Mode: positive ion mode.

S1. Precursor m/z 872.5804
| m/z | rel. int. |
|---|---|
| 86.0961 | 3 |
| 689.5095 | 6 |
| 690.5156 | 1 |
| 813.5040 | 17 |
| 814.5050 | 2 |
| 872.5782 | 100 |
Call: Precursor loses C3H9N to 813.5040. Low-mass fragments fit 86.0961 C5H12N+. No confident formula. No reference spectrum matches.

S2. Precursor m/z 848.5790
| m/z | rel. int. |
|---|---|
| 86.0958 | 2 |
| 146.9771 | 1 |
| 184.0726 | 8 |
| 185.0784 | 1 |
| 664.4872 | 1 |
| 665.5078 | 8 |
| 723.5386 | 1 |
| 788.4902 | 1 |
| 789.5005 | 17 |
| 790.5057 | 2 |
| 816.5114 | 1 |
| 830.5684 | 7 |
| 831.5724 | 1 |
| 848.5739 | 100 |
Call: Precursor loses H2O to 830.5684. Low-mass fragments fit 86.0958 C5H12N+. No confident formula. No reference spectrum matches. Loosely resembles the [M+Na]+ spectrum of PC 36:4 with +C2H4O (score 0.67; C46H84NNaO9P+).

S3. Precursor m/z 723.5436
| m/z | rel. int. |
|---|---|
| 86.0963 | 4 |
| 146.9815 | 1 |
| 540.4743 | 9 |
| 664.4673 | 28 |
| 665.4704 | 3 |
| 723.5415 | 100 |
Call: Tentatively the lipid SM 34:2;O2 (C39H77N2O6P, [M+Na]+). Estimated probability 0.54.
Fragment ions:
  86.0963 C5H12N+
  146.9815 C2H5NaO4P+
  664.4673 C36H68NNaO6P+
  723.5415 C39H77N2NaO6P+ precursor

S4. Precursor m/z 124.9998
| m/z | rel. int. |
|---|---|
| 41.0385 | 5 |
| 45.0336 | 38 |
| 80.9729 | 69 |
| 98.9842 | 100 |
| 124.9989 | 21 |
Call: Ion C2H6O4P+, likely [M+H]+ of C2H5O4P; structure open. Estimated probability 0.74.
Fragment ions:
  45.0336 C2H5O+
  80.9729 H2O3P+
  98.9842 H4O4P+
  124.9989 C2H6O4P+ precursor
Ranked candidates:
  O=P1(O)OCCO1 as [M+H]+: 0.39
  2-Hydroxyethyl phosphate, O=P(O)(O)OCCO as [M+H-H2O]+: 0.08
  not listed: 0.53

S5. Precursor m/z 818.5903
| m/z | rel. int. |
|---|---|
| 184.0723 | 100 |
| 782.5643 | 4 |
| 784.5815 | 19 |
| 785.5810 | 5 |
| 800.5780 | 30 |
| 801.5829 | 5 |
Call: Tentatively the lipid PC 36:2;O2 (C44H84NO10P, [M+H]+). Estimated probability 0.55.
Fragment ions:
  184.0723 C5H15NO4P+
  782.5643 C44H81NO8P+
  800.5780 C44H83NO9P+

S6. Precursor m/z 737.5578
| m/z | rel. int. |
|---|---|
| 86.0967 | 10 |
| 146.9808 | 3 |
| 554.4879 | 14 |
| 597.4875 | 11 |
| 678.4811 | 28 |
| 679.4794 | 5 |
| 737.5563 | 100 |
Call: Ion C40H79N2NaO6P+, likely [M+Na]+ of C40H79N2O6P; structure open. Estimated probability 0.93.
Fragment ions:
  86.0967 C5H12N+
  554.4879 C35H65NNaO2+
  678.4811 C37H70NNaO6P+
  679.4794 C36H69N2NaO6P+
  737.5563 C40H79N2NaO6P+ precursor

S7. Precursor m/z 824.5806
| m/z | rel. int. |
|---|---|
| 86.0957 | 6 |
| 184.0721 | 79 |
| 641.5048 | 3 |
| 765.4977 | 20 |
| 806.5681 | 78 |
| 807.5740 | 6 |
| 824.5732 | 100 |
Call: Tentative composition C46H83NO9P+. Estimated probability 0.59.
Fragment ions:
  86.0957 C5H12N+
  184.0721 C5H15NO4P+
  641.5048 C41H70O3P+
  806.5681 C46H81NO8P+
  824.5732 C46H83NO9P+ precursor

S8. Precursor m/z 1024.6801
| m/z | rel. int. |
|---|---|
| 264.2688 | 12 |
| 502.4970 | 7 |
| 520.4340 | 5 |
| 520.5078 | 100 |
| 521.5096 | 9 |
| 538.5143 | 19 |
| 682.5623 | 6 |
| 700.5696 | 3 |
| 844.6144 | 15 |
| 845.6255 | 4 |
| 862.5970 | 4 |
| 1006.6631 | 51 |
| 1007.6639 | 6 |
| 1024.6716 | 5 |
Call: The ion is C52H98NO18+. Much of the strong signal is not assigned to this ion.

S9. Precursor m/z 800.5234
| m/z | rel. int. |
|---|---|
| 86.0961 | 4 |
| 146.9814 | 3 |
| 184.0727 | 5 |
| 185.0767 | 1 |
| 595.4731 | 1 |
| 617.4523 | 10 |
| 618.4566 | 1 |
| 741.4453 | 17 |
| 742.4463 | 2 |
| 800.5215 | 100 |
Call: Tentatively the lipid PC 36:6 (C44H76NO8P, [M+Na]+). Estimated probability 0.59.
Fragment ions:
  86.0961 C5H12N+
  146.9814 C2H5NaO4P+
  741.4453 C41H67NaO8P+
  800.5215 C44H76NNaO8P+ precursor

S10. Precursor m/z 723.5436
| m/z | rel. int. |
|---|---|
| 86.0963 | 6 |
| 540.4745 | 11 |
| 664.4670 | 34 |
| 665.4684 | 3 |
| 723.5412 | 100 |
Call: Tentatively the lipid SM 34:2;O2 (C39H77N2O6P, [M+Na]+). Estimated probability 0.54.
Fragment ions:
  86.0963 C5H12N+
  664.4670 C36H68NNaO6P+
  723.5412 C39H77N2NaO6P+ precursor

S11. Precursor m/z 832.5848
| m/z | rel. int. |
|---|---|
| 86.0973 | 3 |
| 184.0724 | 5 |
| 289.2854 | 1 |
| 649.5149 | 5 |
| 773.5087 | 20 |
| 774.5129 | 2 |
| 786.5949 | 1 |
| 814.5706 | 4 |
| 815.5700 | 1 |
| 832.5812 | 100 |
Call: Precursor loses H2O to 814.5706, C3H9N to 773.5087. No confident formula. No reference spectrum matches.

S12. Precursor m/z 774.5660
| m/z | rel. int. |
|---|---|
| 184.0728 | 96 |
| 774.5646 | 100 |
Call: Ion C42H81NO9P+, likely [M+H]+ of C42H80NO9P; structure open. Estimated probability 0.85.
Fragment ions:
  184.0728 C5H15NO4P+
  774.5646 C42H81NO9P+ precursor

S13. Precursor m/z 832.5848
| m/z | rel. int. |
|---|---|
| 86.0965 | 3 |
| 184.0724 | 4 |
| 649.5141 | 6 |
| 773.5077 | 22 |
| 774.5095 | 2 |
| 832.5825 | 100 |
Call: Precursor loses C3H9N to 773.5077. Low-mass fragments fit 86.0965 C5H12N+. No confident formula. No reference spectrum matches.

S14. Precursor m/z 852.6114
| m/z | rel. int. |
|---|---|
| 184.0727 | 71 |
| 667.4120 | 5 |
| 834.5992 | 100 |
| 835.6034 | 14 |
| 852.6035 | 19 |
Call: Probably PC 40:5;O, C48H86NO9P, as [M+H]+. Estimated probability 0.76.
Fragment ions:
  184.0727 C5H15NO4P+
  834.5992 C48H85NO8P+
  852.6035 C48H87NO9P+ precursor

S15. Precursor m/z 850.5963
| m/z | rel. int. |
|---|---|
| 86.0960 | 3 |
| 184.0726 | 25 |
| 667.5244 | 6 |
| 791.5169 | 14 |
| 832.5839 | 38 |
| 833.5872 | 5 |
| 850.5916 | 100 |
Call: Tentatively the lipid PC 40:6;O (C48H84NO9P, [M+H]+). Estimated probability 0.62.
Fragment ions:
  86.0960 C5H12N+
  184.0726 C5H15NO4P+
  667.5244 C36H76O8P+
  791.5169 C45H76O9P+
  832.5839 C48H83NO8P+
  850.5916 C48H85NO9P+ precursor

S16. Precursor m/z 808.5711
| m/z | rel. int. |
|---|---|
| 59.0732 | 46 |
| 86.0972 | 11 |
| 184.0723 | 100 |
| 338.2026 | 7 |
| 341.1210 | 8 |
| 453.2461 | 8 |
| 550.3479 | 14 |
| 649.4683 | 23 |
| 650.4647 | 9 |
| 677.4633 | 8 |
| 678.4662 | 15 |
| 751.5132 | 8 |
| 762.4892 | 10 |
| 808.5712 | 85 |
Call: Tentative composition C42H83NO11P+. Estimated probability 0.68.
Fragment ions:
  184.0723 C5H15NO4P+
  341.1210 C16H21O8+
  550.3479 C27H53NO8P+
  678.4662 C35H69NO9P+
  808.5712 C42H83NO11P+ precursor
Ranked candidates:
  CCCCCCCCCCCCCCCC(=O)OCC(COP(=O)([O-])OCC[N+](C)(C)C)OC(=O)CCCCCCCC1OOC(CCCCCCCC)O1 as [M+H]+: 0.39
  CCCCCCCCCCCCCCCC(=O)OCC(COP(=O)(O)OCC[N+](C)(C)C)OC(=O)CCCCCCCC1OOOC1CCCCCCCC as [M]+: 0.06
  not listed: 0.55

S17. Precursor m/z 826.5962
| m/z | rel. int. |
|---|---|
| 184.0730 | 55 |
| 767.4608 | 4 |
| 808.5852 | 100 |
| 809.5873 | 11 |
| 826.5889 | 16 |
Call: Ion C46H85NO9P+, likely [M+H]+ of C46H84NO9P; structure open. Likely class: Glycerophospholipids. Estimated probability 0.85.
Fragment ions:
  184.0730 C5H15NO4P+
  808.5852 C46H83NO8P+
  826.5889 C46H85NO9P+ precursor

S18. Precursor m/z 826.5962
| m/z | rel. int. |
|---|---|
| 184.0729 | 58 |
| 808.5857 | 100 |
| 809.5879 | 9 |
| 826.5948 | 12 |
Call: Ion C46H85NO9P+, likely [M+H]+ of C46H84NO9P; structure open. Likely class: Glycerophospholipids. Estimated probability 0.85.
Fragment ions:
  184.0729 C5H15NO4P+
  808.5857 C46H83NO8P+
  826.5948 C46H85NO9P+ precursor

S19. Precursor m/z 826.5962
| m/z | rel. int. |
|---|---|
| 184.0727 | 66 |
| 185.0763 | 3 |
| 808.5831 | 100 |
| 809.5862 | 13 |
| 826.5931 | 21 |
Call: Ion C46H85NO9P+, likely [M+H]+ of C46H84NO9P; structure open. Likely class: Glycerophospholipids. Estimated probability 0.85.
Fragment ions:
  184.0727 C5H15NO4P+
  808.5831 C46H83NO8P+
  826.5931 C46H85NO9P+ precursor

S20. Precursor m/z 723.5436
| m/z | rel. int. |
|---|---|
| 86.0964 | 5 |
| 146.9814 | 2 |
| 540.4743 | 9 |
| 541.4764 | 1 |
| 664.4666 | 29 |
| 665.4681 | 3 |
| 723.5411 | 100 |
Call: Tentatively the lipid SM 34:2;O2 (C39H77N2O6P, [M+Na]+). Estimated probability 0.54.
Fragment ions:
  86.0964 C5H12N+
  146.9814 C2H5NaO4P+
  664.4666 C36H68NNaO6P+
  723.5411 C39H77N2NaO6P+ precursor

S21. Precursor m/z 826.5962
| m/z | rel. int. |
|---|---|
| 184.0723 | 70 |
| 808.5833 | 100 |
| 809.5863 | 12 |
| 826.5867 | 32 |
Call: Ion C46H85NO9P+, likely [M+H]+ of C46H84NO9P; structure open. Estimated probability 0.85.
Fragment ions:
  184.0723 C5H15NO4P+
  808.5833 C46H83NO8P+
  826.5867 C46H85NO9P+ precursor

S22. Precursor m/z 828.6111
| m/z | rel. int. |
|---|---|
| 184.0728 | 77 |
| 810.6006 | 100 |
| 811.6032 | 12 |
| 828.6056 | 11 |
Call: Probably PC 38:3;O, C46H86NO9P, as [M+H]+. Estimated probability 0.73.
Fragment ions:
  184.0728 C5H15NO4P+
  810.6006 C46H85NO8P+
  828.6056 C46H87NO9P+ precursor

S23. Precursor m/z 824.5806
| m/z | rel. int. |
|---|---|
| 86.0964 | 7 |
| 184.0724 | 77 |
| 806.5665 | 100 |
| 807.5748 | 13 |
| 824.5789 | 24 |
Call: Probably PC 38:5;O, C46H82NO9P, as [M+H]+. Estimated probability 0.88.
Fragment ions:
  86.0964 C5H12N+
  184.0724 C5H15NO4P+
  806.5665 C46H81NO8P+
  807.5748 C46H82NO8P+•
  824.5789 C46H83NO9P+ precursor

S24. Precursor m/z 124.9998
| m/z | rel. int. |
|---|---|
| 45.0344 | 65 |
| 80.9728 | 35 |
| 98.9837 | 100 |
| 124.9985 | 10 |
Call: Ion C2H6O4P+, likely [M+H]+ of C2H5O4P; structure open. Estimated probability 0.74.
Fragment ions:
  80.9728 H2O3P+
  98.9837 H4O4P+
  124.9985 C2H6O4P+ precursor
Ranked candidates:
  O=P1(O)OCCO1 as [M+H]+: 0.39
  2-Hydroxyethyl phosphate, O=P(O)(O)OCCO as [M+H-H2O]+: 0.08
  not listed: 0.53

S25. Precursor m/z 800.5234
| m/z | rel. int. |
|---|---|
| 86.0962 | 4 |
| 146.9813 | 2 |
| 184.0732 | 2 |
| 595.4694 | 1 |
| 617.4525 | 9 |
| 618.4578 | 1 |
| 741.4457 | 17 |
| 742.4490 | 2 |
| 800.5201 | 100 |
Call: Tentatively the lipid PC 36:6 (C44H76NO8P, [M+Na]+). Estimated probability 0.59.
Fragment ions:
  86.0962 C5H12N+
  146.9813 C2H5NaO4P+
  741.4457 C41H67NaO8P+
  800.5201 C44H76NNaO8P+ precursor

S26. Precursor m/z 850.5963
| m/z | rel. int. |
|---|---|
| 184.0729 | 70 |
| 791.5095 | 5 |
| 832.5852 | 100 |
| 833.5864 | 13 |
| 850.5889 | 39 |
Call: Probably PC 40:6;O, C48H84NO9P, as [M+H]+. Estimated probability 0.87.
Fragment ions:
  184.0729 C5H15NO4P+
  832.5852 C48H83NO8P+
  850.5889 C48H85NO9P+ precursor

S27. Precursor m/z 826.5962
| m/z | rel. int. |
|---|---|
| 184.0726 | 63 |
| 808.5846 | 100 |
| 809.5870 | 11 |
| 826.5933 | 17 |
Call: Ion C46H85NO9P+, likely [M+H]+ of C46H84NO9P; structure open. Likely class: Glycerophospholipids. Estimated probability 0.85.
Fragment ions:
  184.0726 C5H15NO4P+
  808.5846 C46H83NO8P+
  826.5933 C46H85NO9P+ precursor

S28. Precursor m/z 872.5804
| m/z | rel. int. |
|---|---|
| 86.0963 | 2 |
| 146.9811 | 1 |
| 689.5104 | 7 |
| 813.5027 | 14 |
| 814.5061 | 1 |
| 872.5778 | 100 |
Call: Precursor loses C3H9N to 813.5027. Low-mass fragments fit 86.0963 C5H12N+. Often a marker: 86.0963 (leucine or isoleucine immonium); isomers are possible. No confident formula. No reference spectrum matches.

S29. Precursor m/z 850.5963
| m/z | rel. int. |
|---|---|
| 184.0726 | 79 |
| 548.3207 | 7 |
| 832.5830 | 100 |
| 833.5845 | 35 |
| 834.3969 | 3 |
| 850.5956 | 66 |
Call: Probably PC 40:6;O, C48H84NO9P, as [M+H]+. Estimated probability 0.87.
Fragment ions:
  184.0726 C5H15NO4P+
  832.5830 C48H83NO8P+
  850.5956 C48H85NO9P+ precursor

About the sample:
Organism: Homo sapiens
Instrument: 6545 Q-TOF LC/MS
Title: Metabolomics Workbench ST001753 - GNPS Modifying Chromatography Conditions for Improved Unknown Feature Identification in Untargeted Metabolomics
